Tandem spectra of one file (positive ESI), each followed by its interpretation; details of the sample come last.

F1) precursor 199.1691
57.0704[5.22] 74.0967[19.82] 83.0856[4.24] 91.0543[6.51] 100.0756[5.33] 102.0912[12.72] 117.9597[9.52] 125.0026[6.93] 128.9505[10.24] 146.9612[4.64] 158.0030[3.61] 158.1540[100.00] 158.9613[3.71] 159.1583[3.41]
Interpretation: Likely formula C12H22O2 ([M+H]+, ion C12H23O2+). Much of the strong signal is not assigned to this ion. Observed at 279 s.

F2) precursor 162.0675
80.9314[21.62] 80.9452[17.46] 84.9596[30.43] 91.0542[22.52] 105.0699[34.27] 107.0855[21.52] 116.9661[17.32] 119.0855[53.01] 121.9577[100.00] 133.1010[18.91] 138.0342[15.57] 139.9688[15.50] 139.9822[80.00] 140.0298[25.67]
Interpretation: Low-mass fragments fit 105.0699 C8H9+, 91.0542 C7H7+. Commonly read as 91.0542 (benzyl or tropylium), though other structures fit. Formula: undetermined. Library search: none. Observed at 280 s.

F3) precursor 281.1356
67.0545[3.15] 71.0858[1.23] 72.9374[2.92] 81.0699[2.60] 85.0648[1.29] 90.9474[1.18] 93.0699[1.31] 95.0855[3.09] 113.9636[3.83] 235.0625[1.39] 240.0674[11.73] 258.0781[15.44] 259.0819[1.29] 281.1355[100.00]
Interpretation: Ion formula probably C13H22NaO5+. Observed at 280 s.

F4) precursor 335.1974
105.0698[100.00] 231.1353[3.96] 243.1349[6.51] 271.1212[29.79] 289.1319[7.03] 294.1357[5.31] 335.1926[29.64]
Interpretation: Low-mass fragments fit 105.0698 C8H9+. Formula: undetermined. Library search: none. Observed at 281 s.

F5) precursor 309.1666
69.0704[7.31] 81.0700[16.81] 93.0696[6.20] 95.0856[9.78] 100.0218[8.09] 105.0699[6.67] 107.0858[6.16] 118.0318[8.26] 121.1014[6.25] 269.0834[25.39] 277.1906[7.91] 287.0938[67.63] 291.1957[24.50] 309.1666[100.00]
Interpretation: Ion formula probably C15H26NaO5+. This ion alone may not settle the call. Observed at 281 s.

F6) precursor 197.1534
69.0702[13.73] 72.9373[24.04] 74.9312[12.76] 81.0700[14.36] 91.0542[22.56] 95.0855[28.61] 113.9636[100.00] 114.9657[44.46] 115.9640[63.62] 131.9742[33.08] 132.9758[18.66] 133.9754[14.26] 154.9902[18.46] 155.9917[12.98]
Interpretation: Ion formula probably C12H21O2+. Much of the strong signal is not assigned to this ion. Observed at 281 s.

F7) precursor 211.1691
55.0547[32.98](C4H7+) 67.0545[41.92](C5H7+) 69.0701[34.86](C5H9+) 81.0700[59.47](C6H9+) 83.0856[44.85](C6H11+) 88.9526[33.74] 93.0701[23.40](C7H9+) 95.0855[100.00](C7H11+) 109.1012[56.64](C8H13+) 119.0856[31.20] 128.9505[33.50] 133.1011[35.99](C10H13+) 175.1480[58.59](C13H19+) 211.1687[31.69](C13H23O2+ (precursor))
Interpretation: Likely the lipid FA 13:1;O (C13H24O3, [M+H-H2O]+). Observed at 282 s.

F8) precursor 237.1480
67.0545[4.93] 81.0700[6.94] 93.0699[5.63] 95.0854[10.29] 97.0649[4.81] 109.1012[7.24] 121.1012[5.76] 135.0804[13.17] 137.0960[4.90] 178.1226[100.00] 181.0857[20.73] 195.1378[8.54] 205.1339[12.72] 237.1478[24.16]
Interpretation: The ion is C14H21O3+. Much of the strong signal is not assigned to this ion. Observed at 282 s.

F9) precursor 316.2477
51.9629[4.08] 60.0811[8.15](C3H10N+) 81.0700[7.09](C6H9+) 85.0285[100.00](C4H5O2+) 97.1012[5.04](C7H13+) 193.9835[4.53] 206.8447[4.58] 266.7307[4.89] 280.2637[8.25] 298.2733[41.50] 316.2480[34.86](C17H34NO4+ (precursor))
Interpretation: The ion is C17H34NO4+. A better scan would help confirm this. Observed at 282 s.

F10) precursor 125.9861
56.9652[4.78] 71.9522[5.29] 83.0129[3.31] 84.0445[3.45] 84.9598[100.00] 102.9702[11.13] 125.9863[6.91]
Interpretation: Probably not a sample metabolite as such: calcium adduct ion, CaC3H4NO2+. Observed at 282 s.

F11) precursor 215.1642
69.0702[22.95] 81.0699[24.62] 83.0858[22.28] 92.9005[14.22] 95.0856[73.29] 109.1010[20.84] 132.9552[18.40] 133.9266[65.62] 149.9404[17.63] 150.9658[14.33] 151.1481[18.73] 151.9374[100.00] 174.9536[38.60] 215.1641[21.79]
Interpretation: Likely formula C12H22O3 ([M+H]+, ion C12H23O3+). Much of the strong signal is not assigned to this ion. Observed at 282 s.

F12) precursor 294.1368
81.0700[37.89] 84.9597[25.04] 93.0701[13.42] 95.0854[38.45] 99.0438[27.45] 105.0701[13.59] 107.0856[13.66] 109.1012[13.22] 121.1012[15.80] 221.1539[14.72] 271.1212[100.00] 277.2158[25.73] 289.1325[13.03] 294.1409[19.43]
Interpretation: Low-mass fragments fit 121.1012 C9H13+, 109.1012 C8H13+, 107.0856 C8H11+, 105.0701 C8H9+, 99.0438 C5H7O2+, 95.0854 C7H11+, 93.0701 C7H9+, 81.0700 C6H9+. Formula: undetermined. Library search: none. Observed at 283 s.

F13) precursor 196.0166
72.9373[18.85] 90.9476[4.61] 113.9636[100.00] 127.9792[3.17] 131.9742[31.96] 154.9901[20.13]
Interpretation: Reads as inorganic or metal-containing ion. Observed at 284 s.

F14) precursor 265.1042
67.0546[7.37](C5H7+) 71.0492[5.04](C4H7O+) 81.0702[5.93](C6H9+) 85.0649[5.07](C5H9O+) 93.0698[10.75](C7H9+) 95.0488[6.15](C6H7O+) 95.0855[8.04](C7H11+) 107.0855[5.66](C8H11+) 109.1011[5.55](C8H13+) 121.1007[5.08](C9H13+) 135.0804[7.91](C9H11O+) 229.1577[5.64] 247.1693[6.28] 265.1045[100.00](C12H18NaO5+ (precursor))
Interpretation: Ion formula probably C12H18NaO5+. A better scan would help confirm this. Observed at 284 s.

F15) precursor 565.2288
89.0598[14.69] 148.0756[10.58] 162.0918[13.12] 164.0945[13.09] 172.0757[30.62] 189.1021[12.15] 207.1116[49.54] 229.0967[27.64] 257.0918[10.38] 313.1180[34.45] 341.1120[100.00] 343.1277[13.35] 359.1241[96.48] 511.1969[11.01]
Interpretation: Mass differences fit 3 H2O to 511.1969. Low-mass fragments fit 89.0598 C4H9O2+. Formula: undetermined. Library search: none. Observed at 285 s.

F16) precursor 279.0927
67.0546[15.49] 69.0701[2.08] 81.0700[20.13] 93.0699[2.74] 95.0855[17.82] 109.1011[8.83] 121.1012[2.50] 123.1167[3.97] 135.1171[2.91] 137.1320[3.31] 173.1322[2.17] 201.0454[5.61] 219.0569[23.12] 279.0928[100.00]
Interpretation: The ion is C18H16OP+. Observed at 285 s.

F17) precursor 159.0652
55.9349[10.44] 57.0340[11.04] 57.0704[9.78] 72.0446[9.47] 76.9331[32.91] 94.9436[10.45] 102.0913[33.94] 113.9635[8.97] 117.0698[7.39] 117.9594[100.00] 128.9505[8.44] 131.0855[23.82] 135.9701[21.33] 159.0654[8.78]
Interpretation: Reads as inorganic or metal-containing ion. A better scan would help confirm this. Observed at 286 s.

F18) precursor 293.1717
81.0700[11.27](C6H9+) 84.9600[7.52] 93.0699[10.69](C7H9+) 95.0490[14.06](C6H7O+) 95.0855[12.78](C7H11+) 99.0442[4.47](C5H7O2+) 109.1017[6.46](C8H13+) 119.0856[10.60](C9H11+) 131.0857[4.50](C10H11+) 135.1170[4.38](C10H15+) 151.1118[4.71](C10H15O+) 260.2002[6.88] 275.2010[21.89] 293.1725[100.00](C15H26NaO4+ (precursor))
Interpretation: Likely formula C15H26O4 ([M+Na]+, ion C15H26NaO4+). Observed at 287 s.

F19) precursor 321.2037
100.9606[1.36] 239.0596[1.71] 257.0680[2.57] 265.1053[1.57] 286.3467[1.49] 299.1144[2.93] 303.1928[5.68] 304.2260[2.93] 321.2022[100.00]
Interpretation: Ion formula probably C17H30NaO4+. This ion alone may not settle the call. Observed at 287 s.

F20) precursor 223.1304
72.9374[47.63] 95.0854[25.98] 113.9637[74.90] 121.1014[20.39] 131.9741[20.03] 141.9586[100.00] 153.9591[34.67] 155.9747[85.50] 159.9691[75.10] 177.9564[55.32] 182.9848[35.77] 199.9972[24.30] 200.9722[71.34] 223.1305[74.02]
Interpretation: Low-mass fragments fit 95.0854 C7H11+. Formula: undetermined. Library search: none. Observed at 287 s.

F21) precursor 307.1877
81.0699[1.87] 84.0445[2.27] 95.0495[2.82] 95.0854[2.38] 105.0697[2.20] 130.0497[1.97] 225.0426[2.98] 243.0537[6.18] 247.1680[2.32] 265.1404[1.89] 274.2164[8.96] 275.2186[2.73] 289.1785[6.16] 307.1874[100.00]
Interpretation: Ion formula probably C16H28NaO4+. Observed at 287 s.

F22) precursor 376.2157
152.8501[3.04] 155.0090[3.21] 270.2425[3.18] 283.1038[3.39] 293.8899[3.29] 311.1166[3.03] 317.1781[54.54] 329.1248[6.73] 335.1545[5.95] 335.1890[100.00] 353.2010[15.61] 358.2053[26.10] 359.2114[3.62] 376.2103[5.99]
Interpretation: Mass differences fit H2O to 358.2053. Candidate ion formulas, none certain: C18H34NO5S+ (score 0.12, explains 53%). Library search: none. Observed at 288 s.

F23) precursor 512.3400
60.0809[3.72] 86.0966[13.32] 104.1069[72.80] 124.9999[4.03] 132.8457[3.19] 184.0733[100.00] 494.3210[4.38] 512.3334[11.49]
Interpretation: Low-mass fragments fit 104.1069 C5H14NO+, 86.0966 C5H12N+. Commonly read as 104.1069 (choline), though other structures fit. Candidate ion formulas, none certain: C28H50NO5S+ (score 0.43, explains 71%). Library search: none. Observed at 288 s.

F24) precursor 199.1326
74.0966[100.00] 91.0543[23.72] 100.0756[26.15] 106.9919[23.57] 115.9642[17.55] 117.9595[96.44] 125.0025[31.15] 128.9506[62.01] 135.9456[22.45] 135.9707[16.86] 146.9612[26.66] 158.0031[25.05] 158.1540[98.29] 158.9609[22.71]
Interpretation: Ion formula probably C11H19O3+. The call may need more than this one scan. Much of the strong signal is not assigned to this ion. Observed at 289 s.

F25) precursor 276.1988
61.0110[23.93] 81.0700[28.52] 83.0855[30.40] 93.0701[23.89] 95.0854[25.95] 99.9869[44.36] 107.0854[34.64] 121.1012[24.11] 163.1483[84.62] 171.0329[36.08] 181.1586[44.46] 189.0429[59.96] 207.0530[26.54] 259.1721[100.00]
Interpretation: Mass differences fit NH3 to 259.1721. Low-mass fragments fit 83.0855 C6H11+. Formula: undetermined. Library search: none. Observed at 289 s.

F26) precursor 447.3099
85.0648[3.93] 236.1558[5.91] 251.1789[31.13] 252.1838[4.42] 269.1896[100.00](C19H25O+) 270.1940[11.95] 447.3109[4.80](C27H43O5+ (precursor))
Interpretation: Likely formula C27H42O5 ([M+H]+, ion C27H43O5+). Class: Steroids and steroid derivatives. Observed at 290 s.

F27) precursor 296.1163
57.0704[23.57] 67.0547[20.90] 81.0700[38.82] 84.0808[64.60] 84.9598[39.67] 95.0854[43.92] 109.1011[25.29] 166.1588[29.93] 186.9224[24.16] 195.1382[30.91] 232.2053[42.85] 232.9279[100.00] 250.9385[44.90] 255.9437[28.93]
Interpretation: Low-mass fragments fit 109.1011 C8H13+, 95.0854 C7H11+, 84.0808 C5H10N+, 81.0700 C6H9+, 67.0547 C5H7+, 57.0704 C4H9+. Commonly read as 84.0808 (lysine or pipecolate immonium), though other structures fit. Formula: undetermined. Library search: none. Observed at 290 s.

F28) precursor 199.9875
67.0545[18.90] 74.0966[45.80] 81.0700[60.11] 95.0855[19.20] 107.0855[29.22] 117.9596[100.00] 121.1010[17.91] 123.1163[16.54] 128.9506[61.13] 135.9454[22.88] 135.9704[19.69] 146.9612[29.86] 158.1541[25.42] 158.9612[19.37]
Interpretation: Probably not a sample metabolite as such: iron adduct ion, FeC5H8N2O3+. A better scan would help confirm this. Observed at 292 s.

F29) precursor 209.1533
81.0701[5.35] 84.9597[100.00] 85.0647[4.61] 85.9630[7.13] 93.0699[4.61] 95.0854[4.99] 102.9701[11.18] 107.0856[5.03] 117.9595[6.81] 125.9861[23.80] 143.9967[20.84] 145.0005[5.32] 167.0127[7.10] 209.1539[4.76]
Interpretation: The ion is C13H21O2+. A better scan would help confirm this. Much of the strong signal is not assigned to this ion. Observed at 292 s.

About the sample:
Sample origin: Mus musculus
Mass spectrometer: Q Exactive
Study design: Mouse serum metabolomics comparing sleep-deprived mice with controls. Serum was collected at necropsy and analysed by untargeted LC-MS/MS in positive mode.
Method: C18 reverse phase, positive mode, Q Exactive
Treatment: sleep deprivation
Extract: methanol-water (4:1)
Material: serum
Strain: C57BL/6N
Title: ONR Primary - plasma
Keywords: sleep, GNPS, plasma, metabolomics
